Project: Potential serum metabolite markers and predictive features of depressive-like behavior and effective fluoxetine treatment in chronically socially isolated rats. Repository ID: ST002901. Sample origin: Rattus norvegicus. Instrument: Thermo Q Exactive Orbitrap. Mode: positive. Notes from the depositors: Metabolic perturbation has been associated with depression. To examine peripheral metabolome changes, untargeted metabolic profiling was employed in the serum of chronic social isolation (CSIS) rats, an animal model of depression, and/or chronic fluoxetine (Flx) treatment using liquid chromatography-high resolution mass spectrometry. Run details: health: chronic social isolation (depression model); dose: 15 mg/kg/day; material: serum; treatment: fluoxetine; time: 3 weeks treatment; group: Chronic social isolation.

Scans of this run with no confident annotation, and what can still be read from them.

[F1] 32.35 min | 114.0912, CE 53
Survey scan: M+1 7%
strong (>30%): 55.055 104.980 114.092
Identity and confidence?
Composition C6H12NO+; not identified further. This scan alone may not settle the call.
Peak assignments: m/z 114.092 C6H12NO+ precursor; m/z 55.055 C4H7+

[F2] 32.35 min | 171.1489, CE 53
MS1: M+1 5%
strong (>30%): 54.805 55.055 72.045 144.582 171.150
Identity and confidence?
C9H19N2O+; most likely C9H18N2O as [M+H]+. No structure assigned.
Peak assignments: m/z 171.150 C9H19N2O+ precursor; m/z 72.045 C3H6NO+; m/z 55.055 C4H7+

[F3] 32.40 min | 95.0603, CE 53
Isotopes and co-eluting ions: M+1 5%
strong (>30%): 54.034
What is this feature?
Composition C5H7N2+; not identified further.
Peak assignments: m/z 54.034 C3H4N+

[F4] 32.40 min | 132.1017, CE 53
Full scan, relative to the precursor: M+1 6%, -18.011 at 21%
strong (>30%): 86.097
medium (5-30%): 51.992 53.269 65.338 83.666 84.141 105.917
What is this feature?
C6H14NO2+; most likely C6H13NO2 as [M+H]+. No structure assigned. Much of the strong signal is not assigned to this ion.

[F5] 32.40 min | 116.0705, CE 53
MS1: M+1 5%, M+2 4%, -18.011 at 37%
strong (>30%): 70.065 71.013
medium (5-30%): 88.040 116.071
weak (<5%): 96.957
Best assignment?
Tentatively Proline, O=C(O)C1CCCN1 (C5H9NO2, [M+H]+). Likely class: Carboxylic acids and derivatives.
Ranked candidates for C5H9NO2 [M+H]+: Proline, O=C(O)C1CCCN1 0.59; none of these 0.41
Peak assignments: m/z 116.071 C5H10NO2+ precursor; m/z 88.040 C3H6NO2+; m/z 71.013 C3H3O2+; m/z 70.065 C4H8N+

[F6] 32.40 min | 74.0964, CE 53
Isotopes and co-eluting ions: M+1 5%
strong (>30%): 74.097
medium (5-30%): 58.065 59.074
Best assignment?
Composition C4H12N+; not identified further. Likely class: Organonitrogen compounds.
Ranked candidates: Tetramethylammonium, C[N+](C)(C)C as [M]+ 0.30; N,N-Dimethylethylamine, CCN(C)C as [M+H]+ 0.09; none of these 0.61
Peak assignments: m/z 74.097 C4H12N+ precursor; m/z 58.065 C3H8N+

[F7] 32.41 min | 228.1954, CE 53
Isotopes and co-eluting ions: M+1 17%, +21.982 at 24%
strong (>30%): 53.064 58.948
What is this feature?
Best ion formula, uncertain: C13H26NO2+. This scan alone may not settle the call. Much of the strong signal is not assigned to this ion.

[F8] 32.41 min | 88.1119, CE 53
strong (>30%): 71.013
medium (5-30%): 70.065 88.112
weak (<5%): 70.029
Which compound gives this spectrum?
Best ion formula, uncertain: C5H14N+. Much of the strong signal is not assigned to this ion. The spectrum may be mixed.

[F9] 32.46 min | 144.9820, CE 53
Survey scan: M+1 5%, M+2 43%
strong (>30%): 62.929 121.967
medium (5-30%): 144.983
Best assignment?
Likely inorganic or metal-containing ion.

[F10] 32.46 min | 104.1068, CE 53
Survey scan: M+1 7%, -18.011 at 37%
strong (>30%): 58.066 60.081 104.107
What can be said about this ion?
Tentatively Choline, C[N+](C)(C)CCO (C5H14NO, [M]+). Likely class: Organonitrogen compounds.
Ranked candidates for C5H14NO [M]+: Choline, C[N+](C)(C)CCO 0.67; none of these 0.33
Peak assignments: m/z 104.107 C5H14NO+ precursor; m/z 60.081 C3H10N+; m/z 58.066 C3H8N+

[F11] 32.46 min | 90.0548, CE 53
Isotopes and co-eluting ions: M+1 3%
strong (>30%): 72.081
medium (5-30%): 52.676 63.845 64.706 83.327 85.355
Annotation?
Composition C3H8NO2+; not identified further. This scan alone may not settle the call. Much of the strong signal is not assigned to this ion.

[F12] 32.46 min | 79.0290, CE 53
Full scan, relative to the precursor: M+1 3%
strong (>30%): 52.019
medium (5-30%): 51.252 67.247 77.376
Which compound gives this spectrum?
Composition C4H3N2+; not identified further. This scan alone may not settle the call.
Peak assignments: m/z 52.019 C3H2N+

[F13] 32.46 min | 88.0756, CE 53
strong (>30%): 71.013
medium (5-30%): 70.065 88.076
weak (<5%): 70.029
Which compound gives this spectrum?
Composition C4H10NO+; not identified further. This scan alone may not settle the call. Much of the strong signal is not assigned to this ion. The spectrum may be mixed.

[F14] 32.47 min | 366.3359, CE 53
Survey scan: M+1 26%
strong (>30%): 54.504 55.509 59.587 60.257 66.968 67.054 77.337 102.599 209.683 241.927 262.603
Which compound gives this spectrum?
Best ion formula, uncertain: C23H44NO2+. This scan alone may not settle the call. Much of the strong signal is not assigned to this ion.

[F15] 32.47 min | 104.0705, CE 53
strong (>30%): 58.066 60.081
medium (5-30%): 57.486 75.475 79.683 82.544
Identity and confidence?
C4H10NO2+; most likely C4H9NO2 as [M+H]+. No structure assigned. Likely class: Carboxylic acids and derivatives. The spectrum may be mixed.
Ranked candidates: 2-aminobutyric acid, CCC(N)C(=O)O as [M+H]+ 0.13; N-Ethylglycine, CCNCC(=O)O as [M+H]+ 0.07; carboxy(trimethyl)azanium, C[N+](C)(C)C(=O)O as [M]+ 0.05; Dimethylglycine, CN(C)CC(=O)O as [M+H]+ 0.04; N-Methyl-alanine, CNC(C)C(=O)O as [M+H]+ 0.03; none of these 0.68
Peak assignments: m/z 60.081 C3H10N+; m/z 58.066 C3H8N+

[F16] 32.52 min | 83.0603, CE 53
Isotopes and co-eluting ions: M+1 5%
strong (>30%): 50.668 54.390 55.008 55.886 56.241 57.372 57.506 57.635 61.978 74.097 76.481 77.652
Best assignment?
Best ion formula, uncertain: C4H7N2+. Much of the strong signal is not assigned to this ion.

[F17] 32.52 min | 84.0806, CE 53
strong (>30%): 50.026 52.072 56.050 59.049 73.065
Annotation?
C5H10N+; most likely C5H9N as [M+H]+. No structure assigned. The spectrum may be mixed.

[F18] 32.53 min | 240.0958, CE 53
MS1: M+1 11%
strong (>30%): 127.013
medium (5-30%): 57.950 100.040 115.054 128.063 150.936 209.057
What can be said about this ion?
Composition C13H17ClNO+; not identified further. The selected precursor is its M+2 isotope peak.

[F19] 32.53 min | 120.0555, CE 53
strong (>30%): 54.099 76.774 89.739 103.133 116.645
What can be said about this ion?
Best ion formula, uncertain: C6H6N3+. This scan alone may not settle the call. Much of the strong signal is not assigned to this ion.
